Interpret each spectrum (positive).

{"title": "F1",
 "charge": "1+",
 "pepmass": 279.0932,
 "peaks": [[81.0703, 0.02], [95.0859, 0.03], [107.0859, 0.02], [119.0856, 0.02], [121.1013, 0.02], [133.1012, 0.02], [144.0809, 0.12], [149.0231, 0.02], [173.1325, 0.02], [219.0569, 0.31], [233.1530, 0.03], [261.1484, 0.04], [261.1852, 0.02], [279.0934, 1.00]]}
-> Tentative composition C18H16OP+. It comes off at 8.2 min.

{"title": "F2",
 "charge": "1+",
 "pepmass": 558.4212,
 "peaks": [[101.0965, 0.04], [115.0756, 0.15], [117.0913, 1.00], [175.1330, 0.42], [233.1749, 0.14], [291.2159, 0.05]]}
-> Tentatively PPG (9), CC(O)COC(C)COC(C)COC(C)COC(C)COC(C)COC(C)COC(C)COC(C)CO (C27H56O10, [M+NH4]+). Likely class: Organooxygen compounds. It comes off at 8.3 min.
Peak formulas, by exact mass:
- 233.1749 C12H25O4+
- 175.1330 C9H19O3+
- 117.0913 C6H13O2+
- 115.0756 C6H11O2+
- 101.0965 C6H13O+
Structure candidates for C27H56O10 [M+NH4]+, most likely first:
- PPG (9), CC(O)COC(C)COC(C)COC(C)COC(C)COC(C)COC(C)COC(C)COC(C)CO (0.67)
- not listed (0.33)

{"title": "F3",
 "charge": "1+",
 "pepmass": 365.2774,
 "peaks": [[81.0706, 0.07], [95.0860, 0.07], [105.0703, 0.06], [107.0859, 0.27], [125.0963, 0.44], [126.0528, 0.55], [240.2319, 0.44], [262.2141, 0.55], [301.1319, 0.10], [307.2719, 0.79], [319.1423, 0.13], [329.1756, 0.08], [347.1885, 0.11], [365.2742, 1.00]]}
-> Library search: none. No confident formula. By mass alone: 125.0963 C8H13O+, 107.0859 C8H11+, 105.0703 C8H9+, 95.0860 C7H11+. It comes off at 8.4 min.

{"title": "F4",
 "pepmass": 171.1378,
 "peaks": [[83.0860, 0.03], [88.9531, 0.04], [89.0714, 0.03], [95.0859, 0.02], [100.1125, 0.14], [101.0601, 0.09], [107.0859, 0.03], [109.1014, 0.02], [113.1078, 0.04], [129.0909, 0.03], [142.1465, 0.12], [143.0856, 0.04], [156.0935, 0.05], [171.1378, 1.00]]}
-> Likely formula C10H18O2 ([M+H]+, ion C10H19O2+). It comes off at 8.4 min.

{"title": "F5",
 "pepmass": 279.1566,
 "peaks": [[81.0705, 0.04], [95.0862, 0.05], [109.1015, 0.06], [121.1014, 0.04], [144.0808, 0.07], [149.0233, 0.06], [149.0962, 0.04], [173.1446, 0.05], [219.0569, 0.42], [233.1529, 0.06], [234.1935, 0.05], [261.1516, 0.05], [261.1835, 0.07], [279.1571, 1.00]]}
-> Tentative composition C14H24NaO4+. It comes off at 8.5 min.

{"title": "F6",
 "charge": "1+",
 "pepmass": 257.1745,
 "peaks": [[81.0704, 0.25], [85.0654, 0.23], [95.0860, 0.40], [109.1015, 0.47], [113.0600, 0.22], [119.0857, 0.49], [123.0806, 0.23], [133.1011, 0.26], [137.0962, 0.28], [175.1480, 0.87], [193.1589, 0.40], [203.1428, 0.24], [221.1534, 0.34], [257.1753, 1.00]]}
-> A weak lead: FA 14:2;O2, C14H24O4, [M+H]+. It comes off at 8.5 min.
Peak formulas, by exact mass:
- 257.1753 C14H25O4+ precursor
- 221.1534 C14H21O2+
- 203.1428 C14H19O+
- 193.1589 C13H21O+
- 175.1480 C13H19+
- 137.0962 C9H13O+
- 133.1011 C10H13+
- 123.0806 C8H11O+
- 119.0857 C9H11+
- 113.0600 C6H9O2+
- 109.1015 C8H13+
- 95.0860 C7H11+
- 85.0654 C5H9O+
- 81.0704 C6H9+

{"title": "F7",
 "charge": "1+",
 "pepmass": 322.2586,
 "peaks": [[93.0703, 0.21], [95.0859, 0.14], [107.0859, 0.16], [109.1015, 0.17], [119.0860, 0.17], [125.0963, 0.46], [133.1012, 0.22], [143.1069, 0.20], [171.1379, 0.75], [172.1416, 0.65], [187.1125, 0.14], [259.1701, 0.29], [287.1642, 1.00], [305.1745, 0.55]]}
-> Tentative composition C16H36NO5+. This scan alone may not settle the call. It comes off at 8.5 min.

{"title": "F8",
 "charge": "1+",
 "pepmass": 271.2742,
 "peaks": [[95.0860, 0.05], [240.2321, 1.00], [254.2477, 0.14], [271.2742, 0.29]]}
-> Tentatively N-[3-(methylamino)propyl]dodecanamide, CCCCCCCCCCCC(=O)NCCCNC or a related isomer (C16H34N2O, [M+H]+). It comes off at 8.6 min.
Peak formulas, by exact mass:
- 271.2742 C16H35N2O+ precursor
- 254.2477 C16H32NO+
- 240.2321 C15H30NO+
- 95.0860 C7H11+
Structure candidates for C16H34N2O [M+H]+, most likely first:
- N-[3-(methylamino)propyl]dodecanamide, CCCCCCCCCCCC(=O)NCCCNC (0.66)
- not listed (0.34)

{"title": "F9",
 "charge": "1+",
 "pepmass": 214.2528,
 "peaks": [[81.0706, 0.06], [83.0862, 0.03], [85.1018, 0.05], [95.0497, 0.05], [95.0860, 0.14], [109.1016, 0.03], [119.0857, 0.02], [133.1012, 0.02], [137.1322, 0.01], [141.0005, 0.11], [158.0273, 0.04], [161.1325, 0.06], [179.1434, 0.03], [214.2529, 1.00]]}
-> Tentative composition C14H32N+. This scan alone may not settle the call. It comes off at 8.6 min.

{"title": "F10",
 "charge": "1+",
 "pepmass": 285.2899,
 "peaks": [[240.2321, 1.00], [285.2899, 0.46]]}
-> [M+H]+ of C17H36N2O; probably N-[3-(Dimethylamino)propyl]dodecanamide, CCCCCCCCCCCC(=O)NCCCN(C)C or a near isomer. It comes off at 8.7 min.
Peak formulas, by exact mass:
- 285.2899 C17H37N2O+ precursor
- 240.2321 C15H30NO+
Structure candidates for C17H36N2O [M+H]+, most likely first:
- N-[3-(Dimethylamino)propyl]dodecanamide, CCCCCCCCCCCC(=O)NCCCN(C)C (0.76)
- not listed (0.24)

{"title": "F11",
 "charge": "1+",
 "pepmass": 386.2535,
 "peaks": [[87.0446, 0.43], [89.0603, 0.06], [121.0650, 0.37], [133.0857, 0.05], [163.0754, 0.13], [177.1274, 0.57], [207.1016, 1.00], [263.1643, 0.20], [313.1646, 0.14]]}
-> Likely Cc1cc(CCC(=O)OCCOCCOCCO)cc(C(C)(C)C)c1O (C20H32O6, [M+NH4]+). Likely class: Benzene and substituted derivatives. It comes off at 8.8 min.
Peak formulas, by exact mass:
- 313.1646 C16H25O6+
- 207.1016 C12H15O3+
- 177.1274 C12H17O+
- 163.0754 C10H11O2+
- 133.0857 C6H13O3+
- 121.0650 C8H9O+
- 89.0603 C4H9O2+
- 87.0446 C4H7O2+
Structure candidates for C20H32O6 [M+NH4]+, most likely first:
- Cc1cc(CCC(=O)OCCOCCOCCO)cc(C(C)(C)C)c1O (0.80)
- not listed (0.20)

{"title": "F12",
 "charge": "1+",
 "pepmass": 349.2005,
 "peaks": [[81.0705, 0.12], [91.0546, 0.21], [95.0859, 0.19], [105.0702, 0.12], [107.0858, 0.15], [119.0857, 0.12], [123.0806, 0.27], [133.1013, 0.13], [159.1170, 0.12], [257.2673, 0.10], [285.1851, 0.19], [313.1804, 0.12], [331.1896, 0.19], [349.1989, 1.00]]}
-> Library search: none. No confident formula. Precursor loses 2 H2O to 313.1804, CH2O2 + H2O to 285.1851. By mass alone: 159.1170 C12H15+, 133.1013 C10H13+, 123.0806 C8H11O+, 119.0857 C9H11+, 107.0858 C8H11+, 105.0702 C8H9+, 95.0859 C7H11+, 91.0546 C7H7+, 81.0705 C6H9+. Possible markers: 91.0546 (benzyl or tropylium). It comes off at 8.8 min.

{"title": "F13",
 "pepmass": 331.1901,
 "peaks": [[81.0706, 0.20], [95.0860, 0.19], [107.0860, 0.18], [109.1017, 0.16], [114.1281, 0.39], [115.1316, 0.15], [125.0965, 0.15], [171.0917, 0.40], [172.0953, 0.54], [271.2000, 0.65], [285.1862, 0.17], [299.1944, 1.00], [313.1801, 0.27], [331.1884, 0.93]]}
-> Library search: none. No confident formula. Precursor loses H2O to 313.1801, CH2O2 to 285.1862. By mass alone: 171.0917 C11H11N2+, 125.0965 C8H13O+, 114.1281 C7H16N+, 109.1017 C8H13+, 107.0860 C8H11+, 95.0860 C7H11+, 81.0706 C6H9+. It comes off at 8.8 min.

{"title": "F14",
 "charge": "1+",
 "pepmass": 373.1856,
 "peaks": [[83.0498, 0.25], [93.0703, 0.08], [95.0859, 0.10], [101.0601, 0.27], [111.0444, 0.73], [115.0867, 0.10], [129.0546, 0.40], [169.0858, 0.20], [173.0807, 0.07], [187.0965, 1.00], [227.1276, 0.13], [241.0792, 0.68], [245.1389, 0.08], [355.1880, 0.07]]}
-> Tentative composition C18H29O8+. Another ion of the same compound would help confirm this. It comes off at 8.9 min.
Peak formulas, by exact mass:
- 245.1389 C12H21O5+
- 227.1276 C12H19O4+
- 187.0965 C9H15O4+
- 173.0807 C8H13O4+
- 169.0858 C9H13O3+
- 129.0546 C6H9O3+
- 111.0444 C6H7O2+
- 101.0601 C5H9O2+
- 95.0859 C7H11+
- 93.0703 C7H9+
- 83.0498 C5H7O+

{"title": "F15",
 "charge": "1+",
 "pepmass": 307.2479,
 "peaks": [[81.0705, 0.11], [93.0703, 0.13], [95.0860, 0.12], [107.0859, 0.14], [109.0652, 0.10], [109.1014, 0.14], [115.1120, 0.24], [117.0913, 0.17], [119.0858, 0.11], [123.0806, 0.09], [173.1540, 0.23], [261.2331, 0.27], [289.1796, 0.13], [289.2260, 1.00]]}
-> Ion formula C16H35O5+; adduct and structure open. This scan alone may not settle the call. It comes off at 8.9 min.

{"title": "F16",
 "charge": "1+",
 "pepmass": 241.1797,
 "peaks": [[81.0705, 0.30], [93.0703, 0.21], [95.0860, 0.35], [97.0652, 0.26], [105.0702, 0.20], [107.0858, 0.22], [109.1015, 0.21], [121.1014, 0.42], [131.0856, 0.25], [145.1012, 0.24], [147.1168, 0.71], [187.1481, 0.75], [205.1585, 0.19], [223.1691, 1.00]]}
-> A weak lead: FA 14:2;O, C14H24O3, [M+H]+. It comes off at 9.0 min.
Peak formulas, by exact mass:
- 223.1691 C14H23O2+
- 205.1585 C14H21O+
- 187.1481 C14H19+
- 147.1168 C11H15+
- 145.1012 C11H13+
- 131.0856 C10H11+
- 109.1015 C8H13+
- 107.0858 C8H11+
- 105.0702 C8H9+
- 97.0652 C6H9O+
- 95.0860 C7H11+
- 93.0703 C7H9+
- 81.0705 C6H9+

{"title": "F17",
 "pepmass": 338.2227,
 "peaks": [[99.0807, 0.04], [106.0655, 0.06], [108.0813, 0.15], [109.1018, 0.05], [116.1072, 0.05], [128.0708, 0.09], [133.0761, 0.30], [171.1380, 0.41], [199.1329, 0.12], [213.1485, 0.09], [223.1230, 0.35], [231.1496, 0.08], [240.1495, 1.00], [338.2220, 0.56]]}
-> Likely formula C21H27N3O ([M+H]+, ion C21H28N3O+). Likely class: Benzene and substituted derivatives. This scan alone may not settle the call. It comes off at 9.0 min.
Peak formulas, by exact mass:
- 338.2220 C21H28N3O+ precursor
- 240.1495 C15H18N3+
- 231.1496 C14H19N2O+
- 223.1230 C15H15N2+
- 133.0761 C8H9N2+
- 116.1072 C6H14NO+
- 109.1018 C8H13+
- 108.0813 C7H10N+
- 106.0655 C7H8N+
- 99.0807 C6H11O+
Structure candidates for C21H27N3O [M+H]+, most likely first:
- CCCCCC(=O)NC(=Nc1ccc(C)cc1)Nc1ccc(C)cc1 (in silico) (0.14)
- not listed (0.86)

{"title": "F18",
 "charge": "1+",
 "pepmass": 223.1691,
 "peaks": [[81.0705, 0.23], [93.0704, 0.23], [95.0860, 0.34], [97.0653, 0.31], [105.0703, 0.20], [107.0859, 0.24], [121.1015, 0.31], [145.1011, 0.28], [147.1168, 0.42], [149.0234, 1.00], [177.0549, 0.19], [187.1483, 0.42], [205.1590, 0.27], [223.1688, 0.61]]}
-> Ion formula C14H23O2+; adduct and structure open. It comes off at 9.0 min.
Peak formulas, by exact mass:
- 223.1688 C14H23O2+ precursor
- 205.1590 C14H21O+
- 187.1483 C14H19+
- 147.1168 C11H15+
- 145.1011 C11H13+
- 107.0859 C8H11+
- 105.0703 C8H9+
- 97.0653 C6H9O+
- 95.0860 C7H11+
- 93.0704 C7H9+
- 81.0705 C6H9+

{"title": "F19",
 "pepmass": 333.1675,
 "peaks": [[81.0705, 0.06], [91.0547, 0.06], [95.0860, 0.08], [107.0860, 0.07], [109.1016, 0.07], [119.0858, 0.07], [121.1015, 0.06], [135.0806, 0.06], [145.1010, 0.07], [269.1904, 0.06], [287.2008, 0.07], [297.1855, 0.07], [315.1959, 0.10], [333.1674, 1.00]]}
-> Tentative composition C17H26NaO5+. It comes off at 9.0 min.
Peak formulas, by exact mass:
- 333.1674 C17H26NaO5+ precursor
- 145.1010 C11H13+
- 135.0806 C9H11O+
- 119.0858 C9H11+
- 109.1016 C8H13+
- 107.0860 C8H11+
- 95.0860 C7H11+
- 91.0547 C7H7+
- 81.0705 C6H9+

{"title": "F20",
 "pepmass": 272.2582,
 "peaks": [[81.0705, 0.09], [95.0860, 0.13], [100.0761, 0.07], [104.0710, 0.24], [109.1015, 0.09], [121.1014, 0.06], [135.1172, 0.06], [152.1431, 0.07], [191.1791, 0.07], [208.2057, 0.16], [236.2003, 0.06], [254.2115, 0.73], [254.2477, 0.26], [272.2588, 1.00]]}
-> Ion formula C16H34NO2+; adduct and structure open. It comes off at 9.0 min.
Peak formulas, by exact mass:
- 272.2588 C16H34NO2+ precursor
- 254.2477 C16H32NO+
- 208.2057 C14H26N+
- 191.1791 C14H23+
- 135.1172 C10H15+
- 109.1015 C8H13+
- 104.0710 C4H10NO2+
- 100.0761 C5H10NO+
- 95.0860 C7H11+
- 81.0705 C6H9+

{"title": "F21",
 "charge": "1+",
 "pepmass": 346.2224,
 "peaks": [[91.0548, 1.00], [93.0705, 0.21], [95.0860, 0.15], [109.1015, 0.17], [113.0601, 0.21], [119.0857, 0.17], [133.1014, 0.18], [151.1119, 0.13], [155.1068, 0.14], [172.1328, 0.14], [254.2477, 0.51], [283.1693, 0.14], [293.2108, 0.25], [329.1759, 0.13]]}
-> Tentative composition C17H32NO6+. This spectrum alone may not be enough to confirm it. It comes off at 9.1 min.
Peak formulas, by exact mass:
- 172.1328 C9H18NO2+
- 155.1068 C9H15O2+
- 151.1119 C10H15O+
- 133.1014 C10H13+
- 119.0857 C9H11+
- 113.0601 C6H9O2+
- 109.1015 C8H13+
- 95.0860 C7H11+
- 93.0705 C7H9+
- 91.0548 C7H7+

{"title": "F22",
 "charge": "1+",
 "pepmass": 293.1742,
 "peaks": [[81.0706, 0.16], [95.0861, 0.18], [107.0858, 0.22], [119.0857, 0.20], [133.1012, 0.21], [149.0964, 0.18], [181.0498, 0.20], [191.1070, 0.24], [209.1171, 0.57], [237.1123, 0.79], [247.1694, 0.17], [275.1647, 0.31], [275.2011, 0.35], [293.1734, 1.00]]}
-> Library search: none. No confident formula. Precursor loses H2O to 275.1647, CH2O2 to 247.1694, C4H8 to 237.1123. By mass alone: 149.0964 C10H13O+, 133.1012 C10H13+, 119.0857 C9H11+, 107.0858 C8H11+, 95.0861 C7H11+, 81.0706 C6H9+. It comes off at 9.1 min.

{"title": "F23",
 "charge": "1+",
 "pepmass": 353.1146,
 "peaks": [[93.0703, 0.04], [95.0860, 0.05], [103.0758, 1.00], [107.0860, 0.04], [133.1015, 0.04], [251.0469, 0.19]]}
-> Tentative composition C17H22O6P+. Likely class: Organic phosphoric acids and derivatives. This scan alone may not settle the call. It comes off at 9.1 min.
Peak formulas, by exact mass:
- 251.0469 C12H12O4P+
- 133.1015 C10H13+
- 107.0860 C8H11+
- 103.0758 C5H11O2+
- 95.0860 C7H11+
- 93.0703 C7H9+
Structure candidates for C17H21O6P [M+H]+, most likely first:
- COCCOCCOP(=O)(Oc1ccccc1)Oc1ccccc1 (in silico) (0.12)
- not listed (0.88)

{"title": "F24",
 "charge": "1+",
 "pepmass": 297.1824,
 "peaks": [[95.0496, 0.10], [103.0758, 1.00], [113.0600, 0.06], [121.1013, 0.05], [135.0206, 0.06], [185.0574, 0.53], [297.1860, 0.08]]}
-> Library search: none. Candidate ion formulas, none certain: C13H30O5P+, score 0.22. By mass alone: 113.0600 C6H9O2+, 103.0758 C5H11O2+, 95.0496 C6H7O+. It comes off at 9.2 min.

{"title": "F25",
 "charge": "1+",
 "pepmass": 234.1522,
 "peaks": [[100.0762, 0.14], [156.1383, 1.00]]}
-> Tentative composition C11H24NO2S+. It comes off at 9.2 min.
Peak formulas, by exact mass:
- 156.1383 C9H18NO+
- 100.0762 C5H10NO+

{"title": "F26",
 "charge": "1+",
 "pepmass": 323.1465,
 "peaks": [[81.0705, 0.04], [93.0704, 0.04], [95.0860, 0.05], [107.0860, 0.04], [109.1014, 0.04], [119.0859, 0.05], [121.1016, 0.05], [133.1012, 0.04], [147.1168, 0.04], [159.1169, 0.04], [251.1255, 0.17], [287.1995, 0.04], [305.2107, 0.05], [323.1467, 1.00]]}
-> Likely formula C15H24O6 ([M+Na]+, ion C15H24NaO6+). It comes off at 9.3 min.
Peak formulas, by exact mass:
- 323.1467 C15H24NaO6+ precursor
- 251.1255 C12H20NaO4+
- 159.1169 C12H15+
- 147.1168 C11H15+
- 133.1012 C10H13+
- 119.0859 C9H11+
- 109.1014 C8H13+
- 107.0860 C8H11+
- 95.0860 C7H11+
- 93.0704 C7H9+
- 81.0705 C6H9+

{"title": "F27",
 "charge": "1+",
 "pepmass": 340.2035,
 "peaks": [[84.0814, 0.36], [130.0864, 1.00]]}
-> Tentative composition C19H31ClNO2+. It comes off at 9.3 min.
Peak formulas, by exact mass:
- 130.0864 C6H12NO2+
- 84.0814 C5H10N+
Structure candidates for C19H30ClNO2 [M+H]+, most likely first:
- Makalika ester, C=C(CC=CC=CCl)CC(OC(=O)C1CCCN1C)C(C)(C)C (0.43)
- not listed (0.57)

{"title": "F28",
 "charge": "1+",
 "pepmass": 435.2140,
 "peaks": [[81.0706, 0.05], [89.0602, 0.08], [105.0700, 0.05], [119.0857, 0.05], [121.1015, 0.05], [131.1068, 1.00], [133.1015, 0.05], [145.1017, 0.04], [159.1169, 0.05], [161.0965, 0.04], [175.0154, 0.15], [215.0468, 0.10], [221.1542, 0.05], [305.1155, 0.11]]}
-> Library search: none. Candidate ion formulas, none certain: C25H32NaO5+, score 0.18. By mass alone: 133.1015 C10H13+, 131.1068 C7H15O2+, 119.0857 C9H11+, 105.0700 C8H9+, 89.0602 C4H9O2+. It comes off at 9.3 min.

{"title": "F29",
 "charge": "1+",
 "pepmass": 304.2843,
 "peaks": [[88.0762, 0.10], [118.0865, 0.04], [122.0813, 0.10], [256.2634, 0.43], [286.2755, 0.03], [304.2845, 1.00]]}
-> Tentatively N,N-bis(2-hydroxyethyl)tridecan-1-amine oxide, CCCCCCCCCCCCC[N+]([O-])(CCO)CCO or a related isomer (C17H37NO3, [M+H]+). It comes off at 9.4 min.
Peak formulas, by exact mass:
- 304.2845 C17H38NO3+ precursor
- 286.2755 C17H36NO2+
- 256.2634 C16H34NO+
- 122.0813 C4H12NO3+
- 118.0865 C5H12NO2+
- 88.0762 C4H10NO+
Structure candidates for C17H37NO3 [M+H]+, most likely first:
- N,N-bis(2-hydroxyethyl)tridecan-1-amine oxide, CCCCCCCCCCCCC[N+]([O-])(CCO)CCO (0.67)
- not listed (0.33)

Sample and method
Source given for the study: environmental samples
MS platform: Q Exactive
Preparation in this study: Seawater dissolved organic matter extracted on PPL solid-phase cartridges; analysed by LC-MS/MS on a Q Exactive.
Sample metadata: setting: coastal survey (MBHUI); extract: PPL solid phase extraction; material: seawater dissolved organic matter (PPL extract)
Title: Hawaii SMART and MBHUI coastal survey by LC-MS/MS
Keywords: DOM, Hawaii, Non-targeted LC-MS/MS
